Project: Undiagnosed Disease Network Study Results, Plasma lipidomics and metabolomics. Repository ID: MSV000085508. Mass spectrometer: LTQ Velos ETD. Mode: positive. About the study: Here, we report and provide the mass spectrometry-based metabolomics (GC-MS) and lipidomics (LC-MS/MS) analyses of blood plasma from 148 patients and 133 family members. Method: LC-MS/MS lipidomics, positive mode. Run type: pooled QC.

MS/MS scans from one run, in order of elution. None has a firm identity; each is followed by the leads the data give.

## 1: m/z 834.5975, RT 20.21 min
184.039=100 (C11H6NO2+)
774.691=21
775.669=20
Call: Likely formula C48H84NO8P ([M+H]+, ion C48H85NO8P+). Likely class: Glycerophospholipids. A better scan would help confirm this.

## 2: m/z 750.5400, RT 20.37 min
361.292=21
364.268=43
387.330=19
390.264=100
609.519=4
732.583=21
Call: Best ion formula, uncertain: C43H77NO7P+.

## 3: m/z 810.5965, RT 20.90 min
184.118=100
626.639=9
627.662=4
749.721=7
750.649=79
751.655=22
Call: Best ion formula, uncertain: C46H85NO8P+. Some main peaks are unassigned, so the spectrum may be mixed.

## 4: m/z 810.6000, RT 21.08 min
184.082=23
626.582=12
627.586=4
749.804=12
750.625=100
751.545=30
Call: Composition C46H85NO8P+; not identified further. A better scan would help confirm this.

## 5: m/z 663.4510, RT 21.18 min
551.362=6 (C35H52O3P+ loss of C7H12O)
552.340=13
607.704=48
608.435=100 (C39H61O3P+•)
Call: Likely Tris(2,4-di-tert-butylphenyl)phosphate, CC(C)(C)c1ccc(OP(=O)(Oc2ccc(C(C)(C)C)cc2C(C)(C)C)Oc2ccc(C(C)(C)C)cc2C(C)(C)C)c(C(C)(C)C)c1 (C42H63O4P, [M+H]+). A better scan would help confirm this.
Possible structures for C42H63O4P [M+H]+ (probability): Tris(2,4-di-tert-butylphenyl)phosphate, CC(C)(C)c1ccc(OP(=O)(Oc2ccc(C(C)(C)C)cc2C(C)(C)C)Oc2ccc(C(C)(C)C)cc2C(C)(C)C)c(C(C)(C)C)c1: 0.77; something else: 0.23

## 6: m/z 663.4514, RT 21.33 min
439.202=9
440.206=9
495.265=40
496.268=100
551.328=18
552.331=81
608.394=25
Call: Likely Tris(2,4-di-tert-butylphenyl)phosphate, CC(C)(C)c1ccc(OP(=O)(Oc2ccc(C(C)(C)C)cc2C(C)(C)C)Oc2ccc(C(C)(C)C)cc2C(C)(C)C)c(C(C)(C)C)c1 (C42H63O4P, [M+H]+).

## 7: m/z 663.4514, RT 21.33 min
552.372=12 (C35H53O3P+•)
607.632=19
608.435=100 (C39H61O3P+•)
Call: Likely Tris(2,4-di-tert-butylphenyl)phosphate, CC(C)(C)c1ccc(OP(=O)(Oc2ccc(C(C)(C)C)cc2C(C)(C)C)Oc2ccc(C(C)(C)C)cc2C(C)(C)C)c(C(C)(C)C)c1 (C42H63O4P, [M+H]+). A better scan would help confirm this.
Possible structures for C42H63O4P [M+H]+ (probability): Tris(2,4-di-tert-butylphenyl)phosphate, CC(C)(C)c1ccc(OP(=O)(Oc2ccc(C(C)(C)C)cc2C(C)(C)C)Oc2ccc(C(C)(C)C)cc2C(C)(C)C)c(C(C)(C)C)c1: 0.77; something else: 0.23

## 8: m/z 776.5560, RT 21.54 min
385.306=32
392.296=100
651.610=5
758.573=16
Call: Best ion formula, uncertain: C45H79NO7P+. A better scan would help confirm this.

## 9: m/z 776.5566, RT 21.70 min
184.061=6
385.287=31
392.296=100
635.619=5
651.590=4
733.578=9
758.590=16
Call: Best ion formula, uncertain: C45H79NO7P+. A better scan would help confirm this.

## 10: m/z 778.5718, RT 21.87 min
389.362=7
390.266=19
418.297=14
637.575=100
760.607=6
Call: Best ion formula, uncertain: C45H81NO7P+. A better scan would help confirm this.

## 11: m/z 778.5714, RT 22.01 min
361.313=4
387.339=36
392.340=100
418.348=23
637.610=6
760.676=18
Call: Composition C45H81NO7P+; not identified further. Likely class: Glycerophospholipids. A better scan would help confirm this.

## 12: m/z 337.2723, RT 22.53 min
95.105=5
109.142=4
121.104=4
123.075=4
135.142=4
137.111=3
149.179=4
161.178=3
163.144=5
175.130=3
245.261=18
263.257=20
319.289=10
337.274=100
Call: Best ion formula, uncertain: C21H37O3+. A better scan would help confirm this.

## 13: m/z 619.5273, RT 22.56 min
95.085=22 (C7H11+)
97.101=14 (C7H13+)
109.101=20 (C8H13+)
121.101=12 (C9H13+)
123.116=13 (C9H15+)
135.117=13 (C10H15+)
149.132=10 (C11H17+)
263.236=10 (C18H31O+)
337.273=9 (C21H37O3+)
509.470=10 (C36H61O+ loss of C3H10O4)
527.481=63 (C36H63O2+ loss of C3H8O3)
545.492=63 (C36H65O3+ loss of C3H6O2)
601.517=47 (C39H69O4+ loss of H2O)
619.528=100 (C39H71O5+ (precursor))
Call: Likely formula C39H70O5 ([M+H]+, ion C39H71O5+).

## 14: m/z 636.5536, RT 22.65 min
337.295=27
339.311=28
601.543=100 (C39H71NO3+•)
618.973=7
619.589=96
Call: Composition C39H74NO5+; not identified further. Likely class: Glycerolipids. A better scan would help confirm this.

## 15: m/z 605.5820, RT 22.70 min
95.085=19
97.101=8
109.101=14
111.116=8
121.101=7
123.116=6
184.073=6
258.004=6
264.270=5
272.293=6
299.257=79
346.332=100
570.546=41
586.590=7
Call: Reads as inorganic or metal-containing ion. A better scan would help confirm this.

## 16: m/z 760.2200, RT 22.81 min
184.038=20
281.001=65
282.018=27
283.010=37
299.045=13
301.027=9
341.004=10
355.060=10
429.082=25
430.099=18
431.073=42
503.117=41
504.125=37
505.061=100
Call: Reads as siloxane background ion. A better scan would help confirm this.

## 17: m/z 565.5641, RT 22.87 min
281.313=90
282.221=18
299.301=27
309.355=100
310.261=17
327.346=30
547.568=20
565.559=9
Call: Composition C36H73N2O2+; not identified further. A better scan would help confirm this. Some main peaks are unassigned, so the spectrum may be mixed.

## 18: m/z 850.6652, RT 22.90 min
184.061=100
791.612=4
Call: Best ion formula, uncertain: C50H93NO7P+. A better scan would help confirm this.

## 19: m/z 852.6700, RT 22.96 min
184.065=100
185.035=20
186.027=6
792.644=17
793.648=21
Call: Tentatively the lipid PC 42:3 (C50H94NO8P, [M+H-H2O]+). The selected precursor is its M+2 isotope peak.

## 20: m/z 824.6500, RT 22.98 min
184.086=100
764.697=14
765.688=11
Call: Best ion formula, uncertain: C48H91NO7P+. A better scan would help confirm this.

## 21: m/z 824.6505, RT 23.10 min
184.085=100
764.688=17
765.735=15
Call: Composition C48H91NO7P+; not identified further. A better scan would help confirm this.

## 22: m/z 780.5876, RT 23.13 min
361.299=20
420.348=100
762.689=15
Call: Best ion formula, uncertain: C45H83NO7P+. A better scan would help confirm this.

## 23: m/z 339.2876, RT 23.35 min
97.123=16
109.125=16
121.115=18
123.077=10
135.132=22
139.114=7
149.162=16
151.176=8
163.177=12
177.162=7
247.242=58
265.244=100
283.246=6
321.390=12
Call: Composition C21H39O3+; not identified further. A better scan would help confirm this.

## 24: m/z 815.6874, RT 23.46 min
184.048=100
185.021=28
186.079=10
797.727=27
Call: Best ion formula, uncertain: C47H94N2O6P+. The selected precursor is its M+2 isotope peak.

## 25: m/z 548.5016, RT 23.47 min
107.049=100 (C7H7O+)
121.100=5 (C9H13+)
127.999=5
149.059=70 (C9H9O2+)
163.112=12 (C11H15O+)
229.903=4
264.269=7 (C18H34N+)
417.313=6
426.314=11
453.377=5
526.352=4
530.527=9
Call: [M+NH4]+ of C35H62O3; probably Irganox 1076, CCCCCCCCCCCCCCCCCCOC(=O)CCc1cc(C(C)(C)C)c(O)c(C(C)(C)C)c1 or a near isomer. Likely class: Fatty Acyls.
Possible structures for C35H62O3 [M+NH4]+ (probability): Irganox 1076, CCCCCCCCCCCCCCCCCCOC(=O)CCc1cc(C(C)(C)C)c(O)c(C(C)(C)C)c1: 0.39; docosyl 3-(3-tert-butyl-4-hydroxyphenyl)propanoate, CCCCCCCCCCCCCCCCCCCCCCOC(=O)CCc1ccc(O)c(C(C)(C)C)c1: 0.13; hexacosyl 3-(4-hydroxyphenyl)propanoate, CCCCCCCCCCCCCCCCCCCCCCCCCCOC(=O)CCc1ccc(O)cc1: 0.07; CCCCCCCCCCCCCCC(CCC)OC(=O)CCc1cc(C(C)(C)C)c(O)c(C(C)(C)C)c1: 0.04; CCCCCCCCCCCC(CCCCCC)OC(=O)CCc1cc(C(C)(C)C)c(O)c(C(C)(C)C)c1: 0.04; something else: 0.33

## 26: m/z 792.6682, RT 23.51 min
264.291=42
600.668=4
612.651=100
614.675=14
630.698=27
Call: Composition C48H90NO7+; not identified further. A better scan would help confirm this.

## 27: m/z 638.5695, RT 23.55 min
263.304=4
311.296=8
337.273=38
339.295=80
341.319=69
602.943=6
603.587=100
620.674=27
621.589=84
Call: Composition C39H76NO5+; not identified further. A better scan would help confirm this.

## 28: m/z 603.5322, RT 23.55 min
95.085=37 (C7H11+)
97.101=16 (C7H13+)
109.101=27 (C8H13+)
111.116=8 (C8H15+)
121.101=19 (C9H13+)
123.117=14 (C9H15+)
135.117=20 (C10H15+)
149.132=11 (C11H17+)
236.237=20
237.240=9
247.241=9 (C18H31+)
263.236=12 (C18H31O+)
265.252=18 (C18H33O+)
603.533=100 (C39H71O4+ (precursor))
Call: Likely formula C39H72O5 ([M+H-H2O]+, ion C39H71O4+).

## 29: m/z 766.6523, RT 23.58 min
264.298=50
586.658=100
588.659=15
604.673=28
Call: Composition C46H88NO7+; not identified further. A better scan would help confirm this.
